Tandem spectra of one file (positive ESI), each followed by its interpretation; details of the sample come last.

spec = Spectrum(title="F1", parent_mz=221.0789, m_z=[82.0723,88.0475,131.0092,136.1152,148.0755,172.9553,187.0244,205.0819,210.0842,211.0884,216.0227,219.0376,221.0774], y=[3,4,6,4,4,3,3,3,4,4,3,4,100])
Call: Best ion formula, uncertain: C10H14NaO4+. A better scan would help confirm this. Eluted at 2.0 min.

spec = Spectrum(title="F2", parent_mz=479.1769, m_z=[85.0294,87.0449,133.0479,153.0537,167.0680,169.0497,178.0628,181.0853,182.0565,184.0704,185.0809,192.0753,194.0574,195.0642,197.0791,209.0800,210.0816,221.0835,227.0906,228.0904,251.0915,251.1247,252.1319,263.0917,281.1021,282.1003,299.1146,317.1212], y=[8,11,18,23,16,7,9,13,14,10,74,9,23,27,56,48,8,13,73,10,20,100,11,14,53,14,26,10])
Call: Ion formula C20H31O13+; adduct and structure open. Class: Organooxygen compounds. Confidence 1.00. Eluted at 2.1 min.
Peak assignments: 85.0294: C4H5O2+; 87.0449: C4H7O2+; 169.0497: C8H9O4+; 181.0853: C10H13O3+; 182.0565: C9H10O4+•; 185.0809: C9H13O4+; 194.0574: C10H10O4+•; 209.0800: C11H13O4+; 227.0906: C11H15O5+; 251.0915: C13H15O5+; 263.0917: C14H15O5+; 281.1021: C14H17O6+; 299.1146: C14H19O7+

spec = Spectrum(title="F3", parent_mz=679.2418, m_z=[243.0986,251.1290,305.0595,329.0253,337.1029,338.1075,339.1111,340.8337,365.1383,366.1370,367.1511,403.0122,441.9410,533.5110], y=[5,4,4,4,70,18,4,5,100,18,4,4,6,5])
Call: Best ion formula, uncertain: C35H35N8O5S+. A better scan would help confirm this. Confidence 0.68. Eluted at 1.2 min.
Candidates for C35H34N8O5S [M+H]+, with the chance of each: [C-]#[N+]C(=Cc1cc2c(s1)-c1ccc(N(C)CCOC(=O)NCc3ccc(COc4nc(N)nc5nc[nH]c45)cc3)cc1C2(C)C)C(=O)OC, p=10%; COC(=O)C(C#N)=Cc1cc2c(s1)-c1ccc(N(C)CCOC(=O)NCc3ccc(COc4nc(N)nc5nc[nH]c45)cc3)cc1C2(C)C, p=4%; none of these, p=86%

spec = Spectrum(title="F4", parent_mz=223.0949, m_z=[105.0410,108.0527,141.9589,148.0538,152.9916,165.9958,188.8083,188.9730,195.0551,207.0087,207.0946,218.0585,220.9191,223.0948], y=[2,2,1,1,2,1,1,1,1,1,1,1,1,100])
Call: Best ion formula, uncertain: C10H16NaO4+. A better scan would help confirm this. Eluted at 1.6 min.

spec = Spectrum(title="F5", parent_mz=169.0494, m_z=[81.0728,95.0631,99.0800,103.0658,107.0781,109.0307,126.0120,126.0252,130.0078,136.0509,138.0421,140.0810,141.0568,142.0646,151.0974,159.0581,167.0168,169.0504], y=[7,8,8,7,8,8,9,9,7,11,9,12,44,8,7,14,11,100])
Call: Ion formula C8H9O4+; adduct and structure open. A better scan would help confirm this. Eluted at 1.6 min.

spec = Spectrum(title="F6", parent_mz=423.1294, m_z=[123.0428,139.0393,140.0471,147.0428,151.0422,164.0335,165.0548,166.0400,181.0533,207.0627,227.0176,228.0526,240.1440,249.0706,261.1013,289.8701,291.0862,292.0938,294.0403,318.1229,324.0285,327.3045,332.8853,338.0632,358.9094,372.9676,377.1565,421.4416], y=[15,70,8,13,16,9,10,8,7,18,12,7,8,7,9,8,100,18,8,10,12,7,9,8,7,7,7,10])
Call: [M+H]+ of C20H22O10; a weak lead is Oc1ccc(C2Oc3cc(OC4OCC(O)C(O)C4O)cc(O)c3CC2O)cc1O or something close to it. Class: Flavonoids. Confidence 0.58. Eluted at 1.3 min.
Candidates for C20H22O10 [M+H]+, with the chance of each: Oc1ccc(C2Oc3cc(OC4OCC(O)C(O)C4O)cc(O)c3CC2O)cc1O, p=19%; OCC1OC(Oc2cc(O)c3c(c2)OC(c2ccc(O)c(O)c2)C(O)C3)C(O)C1O, p=11%; OCC1OC(OC2Cc3c(O)cc(O)cc3OC2c2ccc(O)c(O)c2)C(O)C1O, p=5%; Oc1cc(O)c2c(c1)OC(c1ccc(O)c(O)c1)C(OC1OCC(O)C(O)C1O)C2, p=4%; none of these, p=61%
Peak assignments: 139.0393: C7H7O3+; 165.0548: C9H9O3+; 227.0176: C9H7O7+; 291.0862: C15H15O6+; 292.0938: C15H16O6+•

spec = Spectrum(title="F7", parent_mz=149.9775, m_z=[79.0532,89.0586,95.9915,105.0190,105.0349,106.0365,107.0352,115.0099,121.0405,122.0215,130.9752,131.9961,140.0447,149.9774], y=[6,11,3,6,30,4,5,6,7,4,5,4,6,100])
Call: Not annotated. Eluted at 1.5 min.

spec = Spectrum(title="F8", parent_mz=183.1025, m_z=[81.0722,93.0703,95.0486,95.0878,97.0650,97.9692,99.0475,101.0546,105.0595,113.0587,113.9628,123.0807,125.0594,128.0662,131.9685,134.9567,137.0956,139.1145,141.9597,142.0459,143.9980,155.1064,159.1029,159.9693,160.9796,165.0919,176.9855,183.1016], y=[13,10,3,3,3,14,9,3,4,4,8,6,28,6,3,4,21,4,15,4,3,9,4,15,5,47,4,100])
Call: Likely formula C10H14O3 ([M+H]+, ion C10H15O3+). Confidence 0.87. Eluted at 1.5 min.
Peak assignments: 93.0703: C7H9+ (C3H6O3 lost); 95.0486: C6H7O+ (C4H8O2 lost); 97.0650: C6H9O+ (C4H6O2 lost); 123.0807: C8H11O+ (C2H4O2 lost); 125.0594: C7H9O2+ (C3H6O lost); 137.0956: C9H13O+ (CH2O2 lost); 155.1064: C9H15O2+ (CO lost); 165.0919: C10H13O2+ (H2O lost); 183.1016: C10H15O3+ precursor

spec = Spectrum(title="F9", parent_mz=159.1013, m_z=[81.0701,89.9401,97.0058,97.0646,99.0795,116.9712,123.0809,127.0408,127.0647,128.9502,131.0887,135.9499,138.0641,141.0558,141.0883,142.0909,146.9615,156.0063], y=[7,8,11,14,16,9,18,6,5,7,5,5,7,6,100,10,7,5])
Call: Ion formula C8H15O3+; adduct and structure open. A better scan would help confirm this. Eluted at 1.2 min.

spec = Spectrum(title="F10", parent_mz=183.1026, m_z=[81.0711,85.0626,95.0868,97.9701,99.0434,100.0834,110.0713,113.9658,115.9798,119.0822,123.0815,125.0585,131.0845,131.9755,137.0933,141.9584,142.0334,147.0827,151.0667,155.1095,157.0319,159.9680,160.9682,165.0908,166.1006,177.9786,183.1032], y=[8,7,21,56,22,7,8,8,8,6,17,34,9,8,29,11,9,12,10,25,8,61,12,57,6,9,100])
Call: Ion formula C10H15O3+; adduct and structure open. A better scan would help confirm this. Eluted at 1.5 min.

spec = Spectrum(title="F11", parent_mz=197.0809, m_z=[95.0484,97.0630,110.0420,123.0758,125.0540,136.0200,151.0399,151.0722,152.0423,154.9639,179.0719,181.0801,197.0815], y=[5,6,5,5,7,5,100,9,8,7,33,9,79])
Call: Likely formula C10H12O4 ([M+H]+, ion C10H13O4+). Confidence 0.84. Eluted at 2.0 min.
Peak assignments: 95.0484: C6H7O+; 151.0399: C8H7O3+ (C2H6O lost); 197.0815: C10H13O4+ precursor

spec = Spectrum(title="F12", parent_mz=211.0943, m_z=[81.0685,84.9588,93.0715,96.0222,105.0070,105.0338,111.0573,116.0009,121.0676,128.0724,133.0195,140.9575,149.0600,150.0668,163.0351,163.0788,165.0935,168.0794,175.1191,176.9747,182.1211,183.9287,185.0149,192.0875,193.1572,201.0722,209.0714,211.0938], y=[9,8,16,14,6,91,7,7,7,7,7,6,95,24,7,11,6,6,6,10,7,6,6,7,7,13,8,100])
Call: Best ion formula, uncertain: C9H16NaO4+. A better scan would help confirm this. Eluted at 1.9 min.

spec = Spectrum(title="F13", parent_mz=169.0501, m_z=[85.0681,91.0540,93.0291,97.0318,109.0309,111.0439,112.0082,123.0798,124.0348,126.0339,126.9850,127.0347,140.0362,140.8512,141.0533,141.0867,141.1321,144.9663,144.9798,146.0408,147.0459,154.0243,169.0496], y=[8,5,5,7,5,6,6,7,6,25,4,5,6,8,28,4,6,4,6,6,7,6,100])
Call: Ion formula C8H9O4+; adduct and structure open. A better scan would help confirm this. Eluted at 1.6 min.

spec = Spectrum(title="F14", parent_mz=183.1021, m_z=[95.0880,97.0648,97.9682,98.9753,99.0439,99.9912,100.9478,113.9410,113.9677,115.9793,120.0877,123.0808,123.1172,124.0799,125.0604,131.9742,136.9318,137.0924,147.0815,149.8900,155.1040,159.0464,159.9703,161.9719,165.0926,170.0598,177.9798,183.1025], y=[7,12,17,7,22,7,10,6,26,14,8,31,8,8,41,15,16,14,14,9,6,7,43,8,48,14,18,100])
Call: Ion formula C10H15O3+; adduct and structure open. A better scan would help confirm this. Eluted at 1.5 min.

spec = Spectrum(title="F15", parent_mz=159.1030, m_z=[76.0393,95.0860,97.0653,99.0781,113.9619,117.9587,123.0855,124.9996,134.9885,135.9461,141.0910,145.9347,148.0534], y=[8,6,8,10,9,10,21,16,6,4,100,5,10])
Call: Fragments with one fitting formula: 97.0653 C6H9O+, 95.0860 C7H11+. Eluted at 1.1 min.

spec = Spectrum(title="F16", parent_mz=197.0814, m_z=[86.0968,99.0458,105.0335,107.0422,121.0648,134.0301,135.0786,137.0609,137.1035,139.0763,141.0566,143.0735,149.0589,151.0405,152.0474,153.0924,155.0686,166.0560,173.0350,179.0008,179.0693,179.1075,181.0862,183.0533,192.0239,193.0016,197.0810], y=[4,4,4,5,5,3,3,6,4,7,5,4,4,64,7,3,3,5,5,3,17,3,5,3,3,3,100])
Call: Ion formula C10H13O4+; adduct and structure open. A better scan would help confirm this. Eluted at 2.0 min.

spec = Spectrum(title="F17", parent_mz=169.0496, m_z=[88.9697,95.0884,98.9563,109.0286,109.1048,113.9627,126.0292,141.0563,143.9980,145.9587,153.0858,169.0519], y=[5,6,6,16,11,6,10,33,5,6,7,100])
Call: Mass differences fit C2H4O2 to 109.0286. Fragments with one fitting formula: 109.0286 C6H5O2+. Eluted at 1.6 min.

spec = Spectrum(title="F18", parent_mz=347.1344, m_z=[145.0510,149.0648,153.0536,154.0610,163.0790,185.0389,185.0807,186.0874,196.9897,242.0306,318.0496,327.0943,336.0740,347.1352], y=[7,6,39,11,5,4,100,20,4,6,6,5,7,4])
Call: Likely formula C15H22O9 ([M+H]+, ion C15H23O9+). Confidence 0.82. Eluted at 1.9 min.
Peak assignments: 185.0807: C9H13O4+; 347.1352: C15H23O9+ precursor

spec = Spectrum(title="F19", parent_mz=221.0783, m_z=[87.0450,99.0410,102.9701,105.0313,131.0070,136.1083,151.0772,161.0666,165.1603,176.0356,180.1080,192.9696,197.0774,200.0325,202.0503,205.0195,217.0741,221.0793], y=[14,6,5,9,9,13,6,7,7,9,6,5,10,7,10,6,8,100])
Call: Best ion formula, uncertain: C10H14NaO4+. A better scan would help confirm this. Eluted at 1.9 min.

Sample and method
Source: Homo sapiens
Acquired on: maXis
Study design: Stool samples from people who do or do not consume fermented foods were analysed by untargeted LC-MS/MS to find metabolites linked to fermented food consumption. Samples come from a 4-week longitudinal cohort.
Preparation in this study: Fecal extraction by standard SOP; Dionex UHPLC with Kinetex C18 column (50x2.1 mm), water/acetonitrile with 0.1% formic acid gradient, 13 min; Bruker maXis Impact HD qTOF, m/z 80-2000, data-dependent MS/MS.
Sample: material: feces
Data set: Danone fermentation study
